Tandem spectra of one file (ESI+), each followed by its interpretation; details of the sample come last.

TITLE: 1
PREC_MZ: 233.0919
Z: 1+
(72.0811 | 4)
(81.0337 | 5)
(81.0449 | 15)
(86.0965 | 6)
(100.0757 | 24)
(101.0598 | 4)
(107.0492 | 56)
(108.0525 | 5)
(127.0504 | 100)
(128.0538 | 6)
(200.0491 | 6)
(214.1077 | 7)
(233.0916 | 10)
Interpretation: Best ion formula, uncertain: C12H13N2O3+. Eluted at 28 s.
Peak formulas, by exact mass: 233.0916: precursor; 127.0504: C5H7N2O2+; 107.0492: C7H7O+; 101.0598: C5H9O2+; 81.0449: C4H5N2+; 81.0337: C5H5O+

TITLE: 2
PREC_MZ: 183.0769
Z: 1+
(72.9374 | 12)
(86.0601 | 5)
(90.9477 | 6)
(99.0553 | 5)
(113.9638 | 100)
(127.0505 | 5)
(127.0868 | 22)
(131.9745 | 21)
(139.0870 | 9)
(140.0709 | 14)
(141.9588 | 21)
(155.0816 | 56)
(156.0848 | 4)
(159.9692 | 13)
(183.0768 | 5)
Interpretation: Composition C8H11N2O3+; not identified further. This ion alone may not settle the call. Much of the strong signal is not assigned to this ion. Eluted at 45 s.

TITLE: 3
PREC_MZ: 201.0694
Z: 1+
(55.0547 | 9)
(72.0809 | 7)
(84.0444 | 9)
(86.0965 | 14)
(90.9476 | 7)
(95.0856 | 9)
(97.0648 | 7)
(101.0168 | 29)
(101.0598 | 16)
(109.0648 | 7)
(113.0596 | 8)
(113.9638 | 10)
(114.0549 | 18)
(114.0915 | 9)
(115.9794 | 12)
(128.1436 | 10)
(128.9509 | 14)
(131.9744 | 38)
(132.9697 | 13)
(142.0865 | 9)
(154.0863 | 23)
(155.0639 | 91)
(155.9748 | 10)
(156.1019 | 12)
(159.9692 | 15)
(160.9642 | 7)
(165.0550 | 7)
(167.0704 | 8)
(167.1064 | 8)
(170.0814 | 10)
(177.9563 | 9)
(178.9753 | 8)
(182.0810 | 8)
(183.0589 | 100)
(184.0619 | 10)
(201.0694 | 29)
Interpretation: Best ion formula, uncertain: C8H13N2O2S+. Eluted at 80 s.
Peak formulas, by exact mass: 201.0694: precursor; 183.0589: C8H11N2OS+; 155.0639: C7H11N2S+; 154.0863: C8H12NO2+; 142.0865: C7H12NO2+; 115.9794: C3H2NO2S+; 114.0915: C6H12NO+; 114.0549: C5H8NO2+; 113.9638: C3NO2S+; 113.0596: C6H9O2+; 109.0648: C7H9O+; 101.0598: C5H9O2+; 101.0168: C3H5N2S+; 97.0648: C6H9O+; 95.0856: C7H11+; 86.0965: C5H12N+; 84.0444: C4H6NO+; 72.0809: C4H10N+; 55.0547: C4H7+

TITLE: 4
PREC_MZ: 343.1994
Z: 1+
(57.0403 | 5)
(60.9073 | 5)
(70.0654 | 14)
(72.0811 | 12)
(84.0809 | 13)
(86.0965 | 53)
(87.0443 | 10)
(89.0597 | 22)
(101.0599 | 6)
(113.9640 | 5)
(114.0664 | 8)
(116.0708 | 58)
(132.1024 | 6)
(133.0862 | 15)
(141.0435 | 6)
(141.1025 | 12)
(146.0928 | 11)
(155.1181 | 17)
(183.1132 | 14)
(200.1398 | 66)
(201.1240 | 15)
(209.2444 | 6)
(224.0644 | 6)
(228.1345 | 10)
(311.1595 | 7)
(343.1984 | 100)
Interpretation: Ion C15H27N4O5+, likely [M+H]+ of C15H26N4O5; structure open. Eluted at 114 s.
Peak formulas, by exact mass: 343.1984: precursor; 228.1345: C10H18N3O3+; 201.1240: C9H17N2O3+; 200.1398: C9H18N3O2+; 183.1132: C9H15N2O2+; 155.1181: C8H15N2O+; 146.0928: C5H12N3O2+; 141.1025: C7H13N2O+; 133.0862: C6H13O3+; 132.1024: C6H14NO2+; 116.0708: C5H10NO2+; 114.0664: C4H8N3O+; 101.0599: C5H9O2+; 89.0597: C4H9O2+; 87.0443: C4H7O2+; 86.0965: C5H12N+; 84.0809: C5H10N+; 72.0811: C4H10N+; 70.0654: C4H8N+

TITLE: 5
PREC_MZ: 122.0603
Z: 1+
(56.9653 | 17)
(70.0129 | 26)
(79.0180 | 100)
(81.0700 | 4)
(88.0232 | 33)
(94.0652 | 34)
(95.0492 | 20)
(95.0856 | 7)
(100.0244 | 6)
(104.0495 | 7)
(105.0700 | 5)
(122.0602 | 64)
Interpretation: Likely Benzamide, NC(=O)c1ccccc1 (C7H7NO, [M+H]+). Eluted at 139 s.
Peak formulas, by exact mass: 122.0602: precursor; 104.0495: C7H6N+; 95.0492: C6H7O+; 94.0652: C6H8N+; 79.0180: C5H3O+
Possible structures for C7H7NO [M+H]+ (probability): 75% Benzamide, NC(=O)c1ccccc1; 25% not listed

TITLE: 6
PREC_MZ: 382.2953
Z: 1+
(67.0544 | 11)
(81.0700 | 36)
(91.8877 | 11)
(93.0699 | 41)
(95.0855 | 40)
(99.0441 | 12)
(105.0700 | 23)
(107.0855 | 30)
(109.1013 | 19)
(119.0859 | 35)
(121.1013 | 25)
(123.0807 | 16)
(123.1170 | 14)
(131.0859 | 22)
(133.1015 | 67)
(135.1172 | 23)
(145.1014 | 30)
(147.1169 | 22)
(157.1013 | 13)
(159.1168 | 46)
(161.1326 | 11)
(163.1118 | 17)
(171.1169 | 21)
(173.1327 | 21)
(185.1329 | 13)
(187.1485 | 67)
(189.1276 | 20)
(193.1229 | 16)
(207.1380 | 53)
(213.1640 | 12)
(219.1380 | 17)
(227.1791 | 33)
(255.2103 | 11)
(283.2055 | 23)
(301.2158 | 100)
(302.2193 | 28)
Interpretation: Ion C22H40NO4+, likely [M+NH4]+ of C22H36O4; structure open. Eluted at 256 s.
Peak formulas, by exact mass: 301.2158: C20H29O2+; 283.2055: C20H27O+; 255.2103: C19H27+; 207.1380: C13H19O2+; 193.1229: C12H17O2+; 189.1276: C13H17O+; 187.1485: C14H19+; 185.1329: C14H17+; 173.1327: C13H17+; 171.1169: C13H15+; 163.1118: C11H15O+; 161.1326: C12H17+; 159.1168: C12H15+; 157.1013: C12H13+; 147.1169: C11H15+; 145.1014: C11H13+; 135.1172: C10H15+; 133.1015: C10H13+; 131.0859: C10H11+; 123.1170: C9H15+; 123.0807: C8H11O+; 121.1013: C9H13+; 119.0859: C9H11+; 109.1013: C8H13+; 107.0855: C8H11+; 105.0700: C8H9+; 99.0441: C5H7O2+; 95.0855: C7H11+; 93.0699: C7H9+; 81.0700: C6H9+; 67.0544: C5H7+

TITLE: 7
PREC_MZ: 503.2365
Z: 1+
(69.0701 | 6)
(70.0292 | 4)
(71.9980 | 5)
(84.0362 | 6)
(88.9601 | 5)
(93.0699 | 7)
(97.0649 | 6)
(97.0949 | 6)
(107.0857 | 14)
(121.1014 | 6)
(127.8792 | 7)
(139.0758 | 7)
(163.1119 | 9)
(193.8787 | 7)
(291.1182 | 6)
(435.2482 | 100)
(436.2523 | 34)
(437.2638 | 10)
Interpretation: By mass alone: 163.1119 C11H15O+, 139.0758 C8H11O2+, 121.1014 C9H13+, 107.0857 C8H11+, 97.0649 C6H9O+, 93.0699 C7H9+, 69.0701 C5H9+. Formula candidates: C30H35N2O3S+ (score 0.44, explains 69%). Eluted at 272 s.

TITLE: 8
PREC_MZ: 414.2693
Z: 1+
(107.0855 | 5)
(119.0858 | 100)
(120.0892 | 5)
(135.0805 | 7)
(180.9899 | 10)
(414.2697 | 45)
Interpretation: Best ion formula, uncertain: C24H38NaO4+. What was isolated is the M+1 isotope of that ion. Eluted at 285 s.

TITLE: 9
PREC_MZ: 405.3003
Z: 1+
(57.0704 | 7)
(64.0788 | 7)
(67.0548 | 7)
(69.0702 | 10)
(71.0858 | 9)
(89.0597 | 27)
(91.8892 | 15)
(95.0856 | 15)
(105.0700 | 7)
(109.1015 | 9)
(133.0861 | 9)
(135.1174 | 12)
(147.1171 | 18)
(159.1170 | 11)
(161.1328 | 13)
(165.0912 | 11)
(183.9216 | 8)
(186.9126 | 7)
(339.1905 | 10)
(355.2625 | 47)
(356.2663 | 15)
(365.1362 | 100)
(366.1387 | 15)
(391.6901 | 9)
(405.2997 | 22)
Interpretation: By mass alone: 161.1328 C12H17+, 159.1170 C12H15+, 147.1171 C11H15+, 135.1174 C10H15+, 133.0861 C6H13O3+, 109.1015 C8H13+, 105.0700 C8H9+, 95.0856 C7H11+, 89.0597 C4H9O2+, 71.0858 C5H11+, 69.0702 C5H9+, 67.0548 C5H7+, 57.0704 C4H9+. Eluted at 343 s.

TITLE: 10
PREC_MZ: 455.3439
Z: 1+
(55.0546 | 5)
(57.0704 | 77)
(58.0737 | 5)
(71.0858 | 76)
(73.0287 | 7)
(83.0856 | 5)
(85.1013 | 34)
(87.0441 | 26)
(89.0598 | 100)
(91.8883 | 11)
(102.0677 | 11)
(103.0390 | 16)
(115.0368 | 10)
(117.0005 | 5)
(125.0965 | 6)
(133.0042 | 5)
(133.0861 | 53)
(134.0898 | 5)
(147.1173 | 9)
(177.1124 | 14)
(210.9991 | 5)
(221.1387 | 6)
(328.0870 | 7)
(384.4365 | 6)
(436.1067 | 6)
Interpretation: By mass alone: 147.1173 C11H15+, 133.0861 C6H13O3+, 125.0965 C8H13O+, 103.0390 C4H7O3+, 89.0598 C4H9O2+, 87.0441 C4H7O2+, 85.1013 C6H13+, 73.0287 C3H5O2+, 71.0858 C5H11+, 57.0704 C4H9+, 55.0546 C4H7+. Eluted at 359 s.

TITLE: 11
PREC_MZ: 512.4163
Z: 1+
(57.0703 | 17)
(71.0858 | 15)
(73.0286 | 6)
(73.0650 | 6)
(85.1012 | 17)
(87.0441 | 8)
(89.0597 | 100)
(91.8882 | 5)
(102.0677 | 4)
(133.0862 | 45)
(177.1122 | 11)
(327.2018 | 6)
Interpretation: Tentatively Dodecylheptaglycol, CCCCCCCCCCCCOCCOCCOCCOCCOCCOCCOCCO or a related isomer (C26H54O8, [M+NH4]+). Likely class: Organooxygen compounds. Eluted at 363 s.
Peak formulas, by exact mass: 327.2018: C14H31O8+; 177.1122: C8H17O4+; 133.0862: C6H13O3+; 89.0597: C4H9O2+; 87.0441: C4H7O2+; 85.1012: C6H13+; 73.0650: C4H9O+; 73.0286: C3H5O2+; 71.0858: C5H11+; 57.0703: C4H9+
Possible structures for C26H54O8 [M+NH4]+ (probability): 52% Dodecylheptaglycol, CCCCCCCCCCCCOCCOCCOCCOCCOCCOCCOCCO; 48% not listed

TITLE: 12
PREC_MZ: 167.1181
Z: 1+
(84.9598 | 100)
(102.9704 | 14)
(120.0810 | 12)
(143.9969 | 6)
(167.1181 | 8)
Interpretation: Best ion formula, uncertain: C9H15N2O+. The call may need more than this one scan. Much of the strong signal is not assigned to this ion. Eluted at 572 s.

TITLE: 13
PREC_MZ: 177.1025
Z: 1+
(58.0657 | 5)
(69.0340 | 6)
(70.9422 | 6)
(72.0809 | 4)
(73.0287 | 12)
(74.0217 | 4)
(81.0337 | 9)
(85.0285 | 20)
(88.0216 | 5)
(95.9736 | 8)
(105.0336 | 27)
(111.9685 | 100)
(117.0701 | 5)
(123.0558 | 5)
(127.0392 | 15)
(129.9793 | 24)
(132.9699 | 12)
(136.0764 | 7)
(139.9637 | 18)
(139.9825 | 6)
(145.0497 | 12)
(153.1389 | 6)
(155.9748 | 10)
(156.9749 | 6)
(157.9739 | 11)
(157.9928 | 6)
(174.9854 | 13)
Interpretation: By mass alone: 136.0764 C8H10NO+, 81.0337 C5H5O+, 69.0340 C4H5O+, 58.0657 C3H8N+. Eluted at 572 s.
